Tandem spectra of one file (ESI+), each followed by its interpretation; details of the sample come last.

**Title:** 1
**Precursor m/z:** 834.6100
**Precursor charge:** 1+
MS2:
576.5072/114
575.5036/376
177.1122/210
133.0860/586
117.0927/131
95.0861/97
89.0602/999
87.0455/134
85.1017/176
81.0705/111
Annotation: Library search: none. Formula: undetermined. By mass alone: 133.0860 C6H13O3+, 95.0861 C7H11+, 89.0602 C4H9O2+, 85.1017 C6H13+, 81.0705 C6H9+. Commonly read as 133.0860 (polyethylene glycol unit), 89.0602 (polyethylene glycol unit), though other structures fit. Observed at 336 s.

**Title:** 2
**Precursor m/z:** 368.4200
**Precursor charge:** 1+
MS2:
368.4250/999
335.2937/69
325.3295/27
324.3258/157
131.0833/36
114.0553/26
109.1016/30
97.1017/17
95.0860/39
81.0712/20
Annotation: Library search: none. Formula: undetermined. By mass alone: 114.0553 C5H8NO2+, 109.1016 C8H13+, 97.1017 C7H13+, 95.0860 C7H11+. Observed at 340 s.

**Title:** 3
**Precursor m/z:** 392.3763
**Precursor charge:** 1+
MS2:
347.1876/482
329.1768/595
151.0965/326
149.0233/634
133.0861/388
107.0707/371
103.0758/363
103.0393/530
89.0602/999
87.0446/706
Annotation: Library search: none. Formula: undetermined. By mass alone: 133.0861 C6H13O3+, 107.0707 C4H11O3+, 103.0758 C5H11O2+, 103.0393 C4H7O3+, 89.0602 C4H9O2+, 87.0446 C4H7O2+. Commonly read as 133.0861 (polyethylene glycol unit), 89.0602 (polyethylene glycol unit), though other structures fit. Observed at 349 s.

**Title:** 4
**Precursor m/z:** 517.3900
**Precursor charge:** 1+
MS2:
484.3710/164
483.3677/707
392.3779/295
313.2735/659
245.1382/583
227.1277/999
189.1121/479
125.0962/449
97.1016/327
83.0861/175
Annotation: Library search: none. Formula: undetermined. By mass alone: 125.0962 C8H13O+, 97.1016 C7H13+, 83.0861 C6H11+. Observed at 351 s.

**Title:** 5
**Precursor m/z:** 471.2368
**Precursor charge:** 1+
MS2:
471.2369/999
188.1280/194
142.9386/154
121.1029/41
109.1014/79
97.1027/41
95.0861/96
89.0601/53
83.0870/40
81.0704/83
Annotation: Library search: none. Formula: undetermined. By mass alone: 109.1014 C8H13+, 95.0861 C7H11+, 89.0601 C4H9O2+, 81.0704 C6H9+. Commonly read as 89.0601 (polyethylene glycol unit), though other structures fit. Observed at 351 s.

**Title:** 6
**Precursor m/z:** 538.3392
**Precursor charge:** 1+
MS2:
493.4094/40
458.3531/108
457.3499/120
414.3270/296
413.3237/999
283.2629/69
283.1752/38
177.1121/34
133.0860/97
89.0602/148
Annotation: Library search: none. Formula: undetermined. By mass alone: 133.0860 C6H13O3+, 89.0602 C4H9O2+. Observed at 352 s.

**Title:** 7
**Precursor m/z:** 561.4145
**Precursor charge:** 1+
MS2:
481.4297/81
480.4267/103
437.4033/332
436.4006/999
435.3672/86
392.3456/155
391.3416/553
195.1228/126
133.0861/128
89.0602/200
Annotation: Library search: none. Formula: undetermined. By mass alone: 133.0861 C6H13O3+, 89.0602 C4H9O2+. Commonly read as 89.0602 (polyethylene glycol unit), though other structures fit. Observed at 352 s.

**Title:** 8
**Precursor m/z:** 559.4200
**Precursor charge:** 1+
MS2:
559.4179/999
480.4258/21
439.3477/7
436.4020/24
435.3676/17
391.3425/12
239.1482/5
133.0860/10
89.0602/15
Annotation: Composition C29H60NaO8+; not identified further. Another ion of the same compound would help confirm this. Observed at 352 s.

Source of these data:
Instrument: Q-Exactive
This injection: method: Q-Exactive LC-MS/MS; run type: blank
Project: 3D-Maize I
MassIVE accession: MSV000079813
